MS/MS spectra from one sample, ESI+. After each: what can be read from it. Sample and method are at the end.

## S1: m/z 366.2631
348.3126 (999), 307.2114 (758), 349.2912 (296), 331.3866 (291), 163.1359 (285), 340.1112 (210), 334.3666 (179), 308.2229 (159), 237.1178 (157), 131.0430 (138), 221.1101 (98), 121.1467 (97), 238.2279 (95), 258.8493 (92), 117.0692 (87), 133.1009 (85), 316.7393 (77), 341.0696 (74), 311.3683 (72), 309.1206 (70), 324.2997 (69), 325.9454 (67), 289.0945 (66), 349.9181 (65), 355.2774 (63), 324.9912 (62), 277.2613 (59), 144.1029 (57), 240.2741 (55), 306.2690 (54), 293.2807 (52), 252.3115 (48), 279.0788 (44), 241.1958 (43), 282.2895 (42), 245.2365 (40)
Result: Fragments with one fitting formula: 133.1009 C10H13+, 117.0692 C9H9+. No confident formula. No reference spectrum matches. RT = 8.8 min

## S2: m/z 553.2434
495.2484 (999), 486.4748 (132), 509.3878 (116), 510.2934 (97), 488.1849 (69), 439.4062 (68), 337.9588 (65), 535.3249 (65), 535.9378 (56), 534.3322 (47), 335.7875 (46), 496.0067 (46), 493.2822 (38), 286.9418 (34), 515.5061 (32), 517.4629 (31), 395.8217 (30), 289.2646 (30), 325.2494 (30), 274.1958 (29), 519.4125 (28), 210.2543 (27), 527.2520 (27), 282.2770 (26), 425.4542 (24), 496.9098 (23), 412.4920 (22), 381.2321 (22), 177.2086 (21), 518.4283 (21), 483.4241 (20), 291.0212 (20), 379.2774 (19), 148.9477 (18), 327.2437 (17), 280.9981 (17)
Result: [M+H-H2O]+ of C32H34N4O6; best candidate, uncertain: Naldemedine, CC(C)(NC(=O)C1=C(O)C2Oc3c(O)ccc4c3C23CCN(CC2CC2)C(C4)C3(O)C1)c1nc(-c2ccccc2)no1. RT = 9.1 min.
Peak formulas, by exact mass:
- 495.2484 C31H33N3O3+•
Candidates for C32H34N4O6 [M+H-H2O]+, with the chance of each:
- Naldemedine, CC(C)(NC(=O)C1=C(O)C2Oc3c(O)ccc4c3C23CCN(CC2CC2)C(C4)C3(O)C1)c1nc(-c2ccccc2)no1 (0.56)
- something else (0.44)

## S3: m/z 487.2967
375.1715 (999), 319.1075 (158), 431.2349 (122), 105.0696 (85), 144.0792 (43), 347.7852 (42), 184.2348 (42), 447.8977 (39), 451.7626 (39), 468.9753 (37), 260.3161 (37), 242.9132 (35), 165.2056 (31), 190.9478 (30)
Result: C29H44O4P+; most likely C29H43O4P as [M+H]+. No structure assigned. RT = 8.5 min.
Peak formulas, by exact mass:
- 431.2349 C25H36O4P+ loss of C4H8
- 375.1715 C21H28O4P+
- 319.1075 C17H20O4P+
- 105.0696 C8H9+
Candidates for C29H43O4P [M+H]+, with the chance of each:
- CC(C)(C)c1cc2c(c(C(C)(C)C)c1)OP(=O)(O)Oc1c(cc(C(C)(C)C)cc1C(C)(C)C)C2 (0.31)
- CC(C)(C)c1ccc2c(C(C)(C)C)c1Cc1c(C(C)(C)C)ccc(c1C(C)(C)C)OP(=O)(O)O2 (0.04)
- COP1(=O)Oc2c(cc(C(C)(C)C)cc2C(C)(C)C)-c2cc(C(C)(C)C)cc(C(C)(C)C)c2O1 (0.04)
- CC(C)(C)c1cc2c(c(C(C)(C)C)c1)Cc1c(cc(C(C)(C)C)cc1C(C)(C)C)OP(=O)(O)O2 (0.04)
- something else (0.57)

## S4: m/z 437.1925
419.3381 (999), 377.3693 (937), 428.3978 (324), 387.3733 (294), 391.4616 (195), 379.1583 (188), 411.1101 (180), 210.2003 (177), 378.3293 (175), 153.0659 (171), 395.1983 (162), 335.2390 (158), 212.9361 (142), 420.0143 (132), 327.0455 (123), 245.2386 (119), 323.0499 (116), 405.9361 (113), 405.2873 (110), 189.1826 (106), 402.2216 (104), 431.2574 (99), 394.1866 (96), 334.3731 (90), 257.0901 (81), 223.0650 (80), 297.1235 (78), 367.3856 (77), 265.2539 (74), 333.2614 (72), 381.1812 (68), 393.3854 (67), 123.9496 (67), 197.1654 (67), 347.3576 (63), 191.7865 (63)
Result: Ion formula probably C24H30NaO6+. This scan alone may not settle the call. Much of the strong signal is not assigned to this ion. RT = 8.2 min

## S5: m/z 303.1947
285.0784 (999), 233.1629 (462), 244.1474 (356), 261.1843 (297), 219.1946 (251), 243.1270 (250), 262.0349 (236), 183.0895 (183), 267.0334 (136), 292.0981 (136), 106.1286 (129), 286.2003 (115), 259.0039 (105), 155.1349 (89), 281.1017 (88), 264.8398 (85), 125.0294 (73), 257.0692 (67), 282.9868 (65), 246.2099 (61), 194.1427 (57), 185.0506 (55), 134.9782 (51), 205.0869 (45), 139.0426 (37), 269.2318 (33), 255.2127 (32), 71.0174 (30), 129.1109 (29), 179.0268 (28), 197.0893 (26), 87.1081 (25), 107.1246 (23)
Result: Ion formula probably C19H27O3+. This scan alone may not settle the call. Much of the strong signal is not assigned to this ion. RT = 7.9 min

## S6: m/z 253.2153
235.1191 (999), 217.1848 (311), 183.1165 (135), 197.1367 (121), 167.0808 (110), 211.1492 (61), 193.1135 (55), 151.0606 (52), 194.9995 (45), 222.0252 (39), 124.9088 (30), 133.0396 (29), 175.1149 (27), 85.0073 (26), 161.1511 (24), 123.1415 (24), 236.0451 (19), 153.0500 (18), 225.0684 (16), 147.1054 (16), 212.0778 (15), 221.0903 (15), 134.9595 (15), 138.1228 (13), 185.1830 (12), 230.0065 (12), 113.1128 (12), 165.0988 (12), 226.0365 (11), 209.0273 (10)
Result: Ion formula probably C16H29O2+. This scan alone may not settle the call. Much of the strong signal is not assigned to this ion. RT = 10.4 min

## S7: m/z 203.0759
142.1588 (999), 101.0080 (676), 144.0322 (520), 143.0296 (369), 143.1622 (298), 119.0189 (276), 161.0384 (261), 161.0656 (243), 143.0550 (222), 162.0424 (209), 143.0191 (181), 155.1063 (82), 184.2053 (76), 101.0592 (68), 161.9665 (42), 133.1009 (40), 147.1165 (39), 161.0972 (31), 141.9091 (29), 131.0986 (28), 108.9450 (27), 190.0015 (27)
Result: Precursor loses C2H2O to 161.0656, C2H4O2 to 143.0550. No confident formula. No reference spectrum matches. RT = 9.7 min

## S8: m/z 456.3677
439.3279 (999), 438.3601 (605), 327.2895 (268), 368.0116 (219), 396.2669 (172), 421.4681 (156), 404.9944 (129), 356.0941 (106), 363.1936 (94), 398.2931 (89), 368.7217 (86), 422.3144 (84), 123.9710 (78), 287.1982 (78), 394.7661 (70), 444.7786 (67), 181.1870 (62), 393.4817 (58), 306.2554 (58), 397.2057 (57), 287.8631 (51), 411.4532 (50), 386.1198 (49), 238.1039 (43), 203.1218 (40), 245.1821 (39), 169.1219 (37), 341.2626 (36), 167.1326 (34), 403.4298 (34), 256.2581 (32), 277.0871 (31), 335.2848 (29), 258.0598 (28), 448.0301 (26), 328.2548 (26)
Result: No confident formula. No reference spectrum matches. RT = 9.3 min

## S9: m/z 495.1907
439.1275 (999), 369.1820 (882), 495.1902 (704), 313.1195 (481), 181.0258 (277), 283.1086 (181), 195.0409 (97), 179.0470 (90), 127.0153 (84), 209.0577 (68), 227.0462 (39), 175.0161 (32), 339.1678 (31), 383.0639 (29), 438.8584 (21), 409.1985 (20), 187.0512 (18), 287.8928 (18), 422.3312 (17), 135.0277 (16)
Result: Precursor loses C4H8 to 439.1275. Candidate ion formulas, none certain: C21H37O9P2+ (91% of fragment height). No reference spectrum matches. RT = 8.8 min

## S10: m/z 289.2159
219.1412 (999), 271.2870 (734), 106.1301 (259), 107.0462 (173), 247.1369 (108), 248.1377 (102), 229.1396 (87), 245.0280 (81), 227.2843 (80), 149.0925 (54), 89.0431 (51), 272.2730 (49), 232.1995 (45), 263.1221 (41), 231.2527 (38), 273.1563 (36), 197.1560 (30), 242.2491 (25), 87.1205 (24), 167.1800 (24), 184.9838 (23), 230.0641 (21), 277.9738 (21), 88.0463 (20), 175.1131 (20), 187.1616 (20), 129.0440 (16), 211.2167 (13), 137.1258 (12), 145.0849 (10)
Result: Ion formula probably C19H29O2+. This scan alone may not settle the call. Much of the strong signal is not assigned to this ion. RT = 9.8 min

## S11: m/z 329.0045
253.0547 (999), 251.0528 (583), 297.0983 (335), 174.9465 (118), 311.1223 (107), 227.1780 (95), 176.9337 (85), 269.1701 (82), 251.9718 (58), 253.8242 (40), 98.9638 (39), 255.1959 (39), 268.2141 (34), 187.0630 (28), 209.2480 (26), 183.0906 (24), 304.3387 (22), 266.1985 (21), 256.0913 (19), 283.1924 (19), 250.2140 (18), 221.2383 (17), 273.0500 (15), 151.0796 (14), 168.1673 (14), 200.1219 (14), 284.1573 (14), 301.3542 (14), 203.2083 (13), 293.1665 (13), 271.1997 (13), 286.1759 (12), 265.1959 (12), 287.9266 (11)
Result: Ion formula probably C9H19Cl3O4P+. What was isolated is the M+2 isotope of that ion. RT = 8.0 min

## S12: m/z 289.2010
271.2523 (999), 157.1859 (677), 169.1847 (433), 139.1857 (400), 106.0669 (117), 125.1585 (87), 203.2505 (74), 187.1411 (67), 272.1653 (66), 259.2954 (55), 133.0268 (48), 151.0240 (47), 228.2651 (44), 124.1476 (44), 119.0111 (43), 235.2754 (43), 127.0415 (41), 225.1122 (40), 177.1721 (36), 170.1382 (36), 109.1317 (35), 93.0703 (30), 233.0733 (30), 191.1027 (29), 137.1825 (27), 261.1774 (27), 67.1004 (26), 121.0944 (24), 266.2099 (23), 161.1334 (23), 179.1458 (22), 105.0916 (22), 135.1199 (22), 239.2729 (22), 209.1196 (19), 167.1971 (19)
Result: Composition C15H29O5+; not identified further. This scan alone may not settle the call. Much of the strong signal is not assigned to this ion. RT = 7.7 min

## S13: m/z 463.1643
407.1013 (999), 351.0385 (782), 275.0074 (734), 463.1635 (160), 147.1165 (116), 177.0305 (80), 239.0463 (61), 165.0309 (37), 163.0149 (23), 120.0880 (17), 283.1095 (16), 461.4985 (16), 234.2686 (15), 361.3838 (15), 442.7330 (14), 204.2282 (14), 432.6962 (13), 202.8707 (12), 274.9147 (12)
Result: Precursor loses C4H8 to 407.1013. Fragments with one fitting formula: 147.1165 C11H15+. Candidate ion formulas, none certain: C24H28N2NaO4S+ (79% of fragment height). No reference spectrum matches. RT = 9.0 min

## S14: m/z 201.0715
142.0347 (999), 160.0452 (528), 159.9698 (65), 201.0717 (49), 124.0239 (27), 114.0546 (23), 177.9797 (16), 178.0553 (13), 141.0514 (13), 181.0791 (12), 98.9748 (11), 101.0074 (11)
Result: Likely magnesium adduct ion: MgC6H13N2O4+. RT = 9.5 min

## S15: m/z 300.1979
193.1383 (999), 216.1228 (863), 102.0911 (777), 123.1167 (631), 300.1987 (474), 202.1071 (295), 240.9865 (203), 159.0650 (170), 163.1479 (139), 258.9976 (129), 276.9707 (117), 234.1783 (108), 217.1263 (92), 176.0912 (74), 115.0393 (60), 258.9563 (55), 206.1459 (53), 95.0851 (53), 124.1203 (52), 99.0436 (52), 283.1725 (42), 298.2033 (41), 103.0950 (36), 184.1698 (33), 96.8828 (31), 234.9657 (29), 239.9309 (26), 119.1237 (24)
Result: Fragments with one fitting formula: 163.1479 C12H19+, 123.1167 C9H15+, 95.0851 C7H11+. No confident formula. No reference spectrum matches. RT = 8.6 min

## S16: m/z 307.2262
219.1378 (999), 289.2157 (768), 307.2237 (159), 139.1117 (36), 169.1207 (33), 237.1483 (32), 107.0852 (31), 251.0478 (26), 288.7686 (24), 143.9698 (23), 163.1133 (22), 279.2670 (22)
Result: [M+H]+ of C19H30O3; best candidate, uncertain: Oxandrolone, CC12COC(=O)CC1CCC1C2CCC2(C)C1CCC2(C)O. RT = 9.2 min.
Peak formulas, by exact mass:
- 307.2237 C19H31O3+ (precursor)
- 289.2157 C19H29O2+ loss of H2O
- 219.1378 C14H19O2+ loss of C5H12O
Candidates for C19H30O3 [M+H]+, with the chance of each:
- Oxandrolone, CC12COC(=O)CC1CCC1C2CCC2(C)C1CCC2(C)O (0.64)
- something else (0.36)

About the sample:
Source: Papio anubis
Instrument: LTQ Orbitrap Velos (Thermo Scientific)
Material: fetal cardiac tissue
Dataset: MetaboLights MTBLS426 - GNPS Sexual dimorphism in the fetal cardiac response to maternal nutrient restriction.
